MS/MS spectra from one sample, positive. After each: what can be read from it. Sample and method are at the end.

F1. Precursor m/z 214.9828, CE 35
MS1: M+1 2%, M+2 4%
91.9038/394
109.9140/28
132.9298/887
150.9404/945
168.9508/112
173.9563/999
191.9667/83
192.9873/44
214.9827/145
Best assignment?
Reads as inorganic or metal-containing ion. (p = 0.80). Eluted at 3.3 min.

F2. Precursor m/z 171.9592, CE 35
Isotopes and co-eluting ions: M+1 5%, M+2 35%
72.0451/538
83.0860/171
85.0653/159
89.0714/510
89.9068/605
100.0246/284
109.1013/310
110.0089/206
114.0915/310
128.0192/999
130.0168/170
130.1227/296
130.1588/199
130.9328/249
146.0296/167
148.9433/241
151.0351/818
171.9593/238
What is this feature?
No annotation. Eluted at 3.3 min.

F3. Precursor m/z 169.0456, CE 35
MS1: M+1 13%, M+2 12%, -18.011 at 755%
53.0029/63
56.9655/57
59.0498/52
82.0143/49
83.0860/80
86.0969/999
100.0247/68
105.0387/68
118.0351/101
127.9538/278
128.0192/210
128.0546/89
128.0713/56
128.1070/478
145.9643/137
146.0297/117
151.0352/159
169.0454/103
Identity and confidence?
Losses from the precursor: H2O to 151.0352. Eluted at 3.4 min.

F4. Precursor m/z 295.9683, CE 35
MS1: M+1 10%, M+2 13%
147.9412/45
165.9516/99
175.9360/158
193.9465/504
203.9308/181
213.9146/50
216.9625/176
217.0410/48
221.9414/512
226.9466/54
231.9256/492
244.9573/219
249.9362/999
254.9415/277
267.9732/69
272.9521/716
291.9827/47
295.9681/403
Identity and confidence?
Reads as inorganic or metal-containing ion. (p = 0.80). Eluted at 3.4 min.

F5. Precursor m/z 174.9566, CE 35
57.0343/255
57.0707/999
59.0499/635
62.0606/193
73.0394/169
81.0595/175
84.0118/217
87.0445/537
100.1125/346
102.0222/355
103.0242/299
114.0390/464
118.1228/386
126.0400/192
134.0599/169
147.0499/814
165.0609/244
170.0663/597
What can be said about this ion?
Unassigned. The spectrum may be mixed. Eluted at 3.4 min.

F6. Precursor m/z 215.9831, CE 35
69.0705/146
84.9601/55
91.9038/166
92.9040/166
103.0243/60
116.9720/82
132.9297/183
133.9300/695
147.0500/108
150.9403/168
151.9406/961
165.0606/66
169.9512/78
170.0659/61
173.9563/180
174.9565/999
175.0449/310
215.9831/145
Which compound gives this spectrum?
Reads as inorganic or metal-containing ion. (p = 0.80) The spectrum may be mixed. Eluted at 3.4 min.

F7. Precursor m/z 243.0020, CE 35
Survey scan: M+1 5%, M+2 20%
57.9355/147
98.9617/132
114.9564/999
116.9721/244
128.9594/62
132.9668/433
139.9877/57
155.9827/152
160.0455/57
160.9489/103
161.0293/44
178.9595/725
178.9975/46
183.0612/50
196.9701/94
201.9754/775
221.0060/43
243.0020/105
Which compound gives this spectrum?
Reads as inorganic or metal-containing ion. (p = 0.80). Eluted at 3.5 min.

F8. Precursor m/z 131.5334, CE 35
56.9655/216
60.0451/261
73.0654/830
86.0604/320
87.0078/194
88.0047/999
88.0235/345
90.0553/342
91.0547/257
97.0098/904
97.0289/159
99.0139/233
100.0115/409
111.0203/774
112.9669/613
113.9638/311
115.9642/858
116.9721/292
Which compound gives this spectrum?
No confident match or formula. Eluted at 3.5 min.

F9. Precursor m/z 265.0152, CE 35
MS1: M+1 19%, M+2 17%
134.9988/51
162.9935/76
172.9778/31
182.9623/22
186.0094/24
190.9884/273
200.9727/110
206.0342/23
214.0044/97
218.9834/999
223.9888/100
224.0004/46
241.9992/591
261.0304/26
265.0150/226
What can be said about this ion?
Reads as metal adduct ion. (p = 0.66). Eluted at 3.6 min.

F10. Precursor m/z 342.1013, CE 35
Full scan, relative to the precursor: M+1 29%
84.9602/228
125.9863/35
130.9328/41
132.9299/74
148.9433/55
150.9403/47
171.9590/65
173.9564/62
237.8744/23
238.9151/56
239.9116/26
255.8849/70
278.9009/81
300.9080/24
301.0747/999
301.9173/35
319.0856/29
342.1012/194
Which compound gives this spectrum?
Not annotated. Eluted at 3.6 min.

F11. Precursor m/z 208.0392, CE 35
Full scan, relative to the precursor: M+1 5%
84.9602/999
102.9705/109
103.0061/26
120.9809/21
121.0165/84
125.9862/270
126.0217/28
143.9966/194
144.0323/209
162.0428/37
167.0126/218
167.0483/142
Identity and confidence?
Reads as calcium adduct ion (CaC7H10N3O2+). (p = 0.60). Eluted at 3.8 min.

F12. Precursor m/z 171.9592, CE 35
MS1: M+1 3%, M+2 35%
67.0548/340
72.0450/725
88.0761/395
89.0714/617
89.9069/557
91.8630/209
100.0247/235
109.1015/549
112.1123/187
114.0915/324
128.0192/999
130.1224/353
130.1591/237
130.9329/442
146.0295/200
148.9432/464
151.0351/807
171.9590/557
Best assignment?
Not annotated. Eluted at 3.8 min.

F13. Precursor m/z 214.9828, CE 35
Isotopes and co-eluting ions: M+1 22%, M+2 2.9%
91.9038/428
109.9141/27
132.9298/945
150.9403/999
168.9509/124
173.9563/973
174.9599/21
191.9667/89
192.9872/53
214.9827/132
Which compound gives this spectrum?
Reads as inorganic or metal-containing ion. (p = 0.80). Eluted at 3.8 min.

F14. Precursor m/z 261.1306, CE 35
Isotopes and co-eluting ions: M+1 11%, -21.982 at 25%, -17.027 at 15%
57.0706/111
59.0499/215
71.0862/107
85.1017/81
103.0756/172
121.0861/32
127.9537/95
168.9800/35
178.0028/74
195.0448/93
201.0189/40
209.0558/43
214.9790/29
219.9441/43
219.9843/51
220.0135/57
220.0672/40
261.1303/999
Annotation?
Tentative composition C10H22NaO6+. This spectrum alone may not be enough to confirm it. Eluted at 3.8 min.

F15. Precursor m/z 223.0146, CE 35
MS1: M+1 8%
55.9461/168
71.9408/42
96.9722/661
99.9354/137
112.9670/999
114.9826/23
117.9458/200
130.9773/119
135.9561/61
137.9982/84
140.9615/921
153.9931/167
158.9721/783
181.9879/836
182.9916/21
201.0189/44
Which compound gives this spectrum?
Reads as inorganic or metal-containing ion. (p = 0.80). Eluted at 3.9 min.

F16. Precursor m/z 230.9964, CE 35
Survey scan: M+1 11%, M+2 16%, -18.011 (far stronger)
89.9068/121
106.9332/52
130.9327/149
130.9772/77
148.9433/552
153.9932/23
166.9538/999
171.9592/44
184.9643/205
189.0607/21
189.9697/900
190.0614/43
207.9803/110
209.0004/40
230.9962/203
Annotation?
Reads as inorganic or metal-containing ion. (p = 0.80). Eluted at 3.9 min.

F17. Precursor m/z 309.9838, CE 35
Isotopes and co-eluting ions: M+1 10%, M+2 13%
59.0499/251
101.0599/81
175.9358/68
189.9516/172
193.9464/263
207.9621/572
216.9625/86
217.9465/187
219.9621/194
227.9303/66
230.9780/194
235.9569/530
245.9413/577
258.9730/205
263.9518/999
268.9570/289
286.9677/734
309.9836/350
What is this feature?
Reads as inorganic or metal-containing ion. (p = 0.80). Eluted at 3.9 min.

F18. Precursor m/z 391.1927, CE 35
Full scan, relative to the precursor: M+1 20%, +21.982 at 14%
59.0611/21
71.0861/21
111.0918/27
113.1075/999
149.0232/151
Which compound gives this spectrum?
Fragments with one fitting formula: 149.0232 C8H5O3+, 113.1075 C6H13N2+. Possible markers: 149.0232 (phthalate). Eluted at 4.0 min.

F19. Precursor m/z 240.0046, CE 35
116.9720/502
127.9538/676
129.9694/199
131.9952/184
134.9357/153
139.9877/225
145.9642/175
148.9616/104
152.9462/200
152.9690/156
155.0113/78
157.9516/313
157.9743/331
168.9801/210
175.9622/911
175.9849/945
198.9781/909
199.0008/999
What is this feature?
Reads as inorganic or metal-containing ion. (p = 0.80). Eluted at 4.0 min.

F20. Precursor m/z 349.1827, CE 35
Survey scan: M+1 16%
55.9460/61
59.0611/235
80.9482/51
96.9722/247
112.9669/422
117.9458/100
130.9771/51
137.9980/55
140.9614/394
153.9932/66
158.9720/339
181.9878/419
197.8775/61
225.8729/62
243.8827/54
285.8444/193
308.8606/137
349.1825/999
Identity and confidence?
Ion formula C14H30NaO8+; adduct and structure open. This ion alone may not settle the call. Much of the strong signal is not assigned to this ion. Eluted at 4.0 min.

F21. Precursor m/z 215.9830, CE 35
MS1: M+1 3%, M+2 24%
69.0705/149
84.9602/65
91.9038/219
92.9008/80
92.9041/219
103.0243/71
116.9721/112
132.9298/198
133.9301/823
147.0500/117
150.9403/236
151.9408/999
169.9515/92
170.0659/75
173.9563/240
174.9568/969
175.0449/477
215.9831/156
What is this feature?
Reads as inorganic or metal-containing ion. (p = 0.80). Eluted at 4.0 min.

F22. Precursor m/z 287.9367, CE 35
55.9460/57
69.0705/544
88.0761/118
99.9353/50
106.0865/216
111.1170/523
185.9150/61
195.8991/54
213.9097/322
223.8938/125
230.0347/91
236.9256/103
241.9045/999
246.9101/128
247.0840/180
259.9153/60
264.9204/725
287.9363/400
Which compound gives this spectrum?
Not annotated. Eluted at 4.1 min.

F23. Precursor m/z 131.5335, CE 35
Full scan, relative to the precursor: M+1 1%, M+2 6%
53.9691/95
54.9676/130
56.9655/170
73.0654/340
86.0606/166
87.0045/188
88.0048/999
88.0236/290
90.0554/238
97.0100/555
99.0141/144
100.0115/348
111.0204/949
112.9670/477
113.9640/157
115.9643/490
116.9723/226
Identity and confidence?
No annotation. Eluted at 4.1 min.

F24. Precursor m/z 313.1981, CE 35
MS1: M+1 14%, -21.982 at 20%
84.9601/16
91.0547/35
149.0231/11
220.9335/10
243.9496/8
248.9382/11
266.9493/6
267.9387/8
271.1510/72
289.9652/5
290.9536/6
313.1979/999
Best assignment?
Tentative composition C15H30NaO5+. Eluted at 4.1 min.

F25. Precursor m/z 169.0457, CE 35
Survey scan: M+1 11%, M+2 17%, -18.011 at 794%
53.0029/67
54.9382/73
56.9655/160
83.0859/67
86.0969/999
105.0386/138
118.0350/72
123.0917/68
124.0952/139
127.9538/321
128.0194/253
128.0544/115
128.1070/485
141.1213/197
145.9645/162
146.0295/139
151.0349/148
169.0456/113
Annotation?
Losses from the precursor: H2O to 151.0349. Eluted at 4.1 min.

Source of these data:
MS platform: Thermo Q Exactive Orbitrap
Run type: blank
Data set: Metabolomic analysis of Axon Regeneration in Xenopus laevis Retina
